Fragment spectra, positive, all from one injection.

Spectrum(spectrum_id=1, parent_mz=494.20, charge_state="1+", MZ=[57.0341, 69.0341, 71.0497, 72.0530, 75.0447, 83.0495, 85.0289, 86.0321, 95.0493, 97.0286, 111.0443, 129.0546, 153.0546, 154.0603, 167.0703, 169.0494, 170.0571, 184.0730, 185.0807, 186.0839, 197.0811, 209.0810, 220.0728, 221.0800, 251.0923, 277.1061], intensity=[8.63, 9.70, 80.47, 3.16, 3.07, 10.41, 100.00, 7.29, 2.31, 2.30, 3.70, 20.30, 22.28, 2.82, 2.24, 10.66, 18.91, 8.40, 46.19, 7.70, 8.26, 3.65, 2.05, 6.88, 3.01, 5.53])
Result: Small ions: 153.0546 C8H9O3+, 129.0546 C6H9O3+, 85.0289 C4H5O2+, 83.0495 C5H7O+, 71.0497 C4H7O+, 69.0341 C4H5O+, 57.0341 C3H5O+. Observed at 1.5 min.

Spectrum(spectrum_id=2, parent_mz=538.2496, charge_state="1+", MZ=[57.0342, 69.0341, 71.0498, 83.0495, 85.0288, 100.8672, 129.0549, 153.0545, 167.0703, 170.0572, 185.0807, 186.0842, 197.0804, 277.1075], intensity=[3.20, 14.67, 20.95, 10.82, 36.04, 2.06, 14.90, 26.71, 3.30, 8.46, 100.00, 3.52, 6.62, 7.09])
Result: Small ions: 129.0549 C6H9O3+, 85.0288 C4H5O2+, 83.0495 C5H7O+, 71.0498 C4H7O+, 69.0341 C4H5O+. Observed at 1.5 min.

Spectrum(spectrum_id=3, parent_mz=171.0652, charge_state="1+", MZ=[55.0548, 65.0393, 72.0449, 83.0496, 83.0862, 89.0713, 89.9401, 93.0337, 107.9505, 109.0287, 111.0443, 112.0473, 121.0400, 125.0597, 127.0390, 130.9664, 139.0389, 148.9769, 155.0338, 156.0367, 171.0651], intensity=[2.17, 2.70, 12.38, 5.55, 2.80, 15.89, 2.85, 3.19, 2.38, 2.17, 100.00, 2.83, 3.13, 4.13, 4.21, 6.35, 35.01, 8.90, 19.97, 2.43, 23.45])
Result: Small ions: 139.0389 C7H7O3+, 111.0443 C6H7O2+, 89.0713 C3H9N2O+, 83.0496 C5H7O+. Observed at 1.5 min.

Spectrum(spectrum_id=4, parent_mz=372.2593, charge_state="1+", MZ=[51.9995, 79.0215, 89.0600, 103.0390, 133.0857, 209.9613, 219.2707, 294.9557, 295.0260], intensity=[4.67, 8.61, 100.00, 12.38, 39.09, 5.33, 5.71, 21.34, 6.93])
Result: Small ions: 103.0390 C4H7O3+, 89.0600 C4H9O2+. Possible markers: 89.0600 (polyethylene glycol unit). Observed at 1.4 min.

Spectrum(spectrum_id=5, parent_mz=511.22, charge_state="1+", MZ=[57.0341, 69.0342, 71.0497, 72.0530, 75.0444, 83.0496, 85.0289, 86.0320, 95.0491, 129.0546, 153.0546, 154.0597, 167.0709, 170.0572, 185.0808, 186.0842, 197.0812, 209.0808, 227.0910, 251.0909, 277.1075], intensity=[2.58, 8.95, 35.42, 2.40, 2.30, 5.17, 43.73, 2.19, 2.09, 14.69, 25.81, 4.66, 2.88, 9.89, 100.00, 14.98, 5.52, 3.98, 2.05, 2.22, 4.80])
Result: Likely formula C21H32O13 ([M+NH4]+, ion C21H36NO13+). What was isolated is the M+1 isotope of that ion. Confidence 0.77. Observed at 1.5 min.

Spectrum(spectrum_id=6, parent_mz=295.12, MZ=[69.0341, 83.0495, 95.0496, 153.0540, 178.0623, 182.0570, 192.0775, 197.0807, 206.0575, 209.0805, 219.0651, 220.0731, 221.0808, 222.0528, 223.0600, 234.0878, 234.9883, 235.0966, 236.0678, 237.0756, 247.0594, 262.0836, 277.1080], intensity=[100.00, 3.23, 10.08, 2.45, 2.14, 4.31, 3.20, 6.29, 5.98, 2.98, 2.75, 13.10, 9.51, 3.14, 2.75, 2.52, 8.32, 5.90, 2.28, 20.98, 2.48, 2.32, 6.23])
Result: Reads as metal adduct ion. Confidence 0.56. Observed at 1.5 min.

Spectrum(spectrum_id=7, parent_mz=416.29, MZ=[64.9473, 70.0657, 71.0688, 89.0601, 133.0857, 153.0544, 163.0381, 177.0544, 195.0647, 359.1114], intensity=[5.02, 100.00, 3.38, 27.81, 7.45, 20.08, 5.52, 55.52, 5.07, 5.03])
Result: Small ions: 89.0601 C4H9O2+, 70.0657 C4H8N+. Possible markers: 89.0601 (polyethylene glycol unit), 70.0657 (proline immonium). Observed at 1.5 min.

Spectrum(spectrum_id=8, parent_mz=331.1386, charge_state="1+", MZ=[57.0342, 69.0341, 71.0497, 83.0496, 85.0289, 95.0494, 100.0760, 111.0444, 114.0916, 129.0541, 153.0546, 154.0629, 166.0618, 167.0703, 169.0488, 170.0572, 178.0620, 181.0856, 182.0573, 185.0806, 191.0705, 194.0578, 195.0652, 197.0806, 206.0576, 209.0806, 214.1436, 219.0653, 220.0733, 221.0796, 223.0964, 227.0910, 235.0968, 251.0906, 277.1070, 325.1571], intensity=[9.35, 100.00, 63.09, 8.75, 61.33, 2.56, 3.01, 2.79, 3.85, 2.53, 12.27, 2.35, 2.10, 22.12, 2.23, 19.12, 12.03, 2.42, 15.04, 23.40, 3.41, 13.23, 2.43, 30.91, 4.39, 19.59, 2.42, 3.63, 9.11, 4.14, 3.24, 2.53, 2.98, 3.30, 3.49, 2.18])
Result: Small ions: 153.0546 C8H9O3+, 85.0289 C4H5O2+, 83.0496 C5H7O+, 71.0497 C4H7O+, 69.0341 C4H5O+, 57.0342 C3H5O+. Observed at 1.5 min.

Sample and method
Organism or sample type: Euphorbiaceae
Mass spectrometer: Q-Exactive Plus
Preparation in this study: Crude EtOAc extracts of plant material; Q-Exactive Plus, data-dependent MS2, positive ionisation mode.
Run details: material: plant crude extract; method: Q-Exactive Plus, ddMS2, positive mode; extract: ethyl acetate; setting: New Caledonia
Study: New Caledonian Euphorbiaceae part1
Keywords: euphorbiaceae, new-caledonia
Accession: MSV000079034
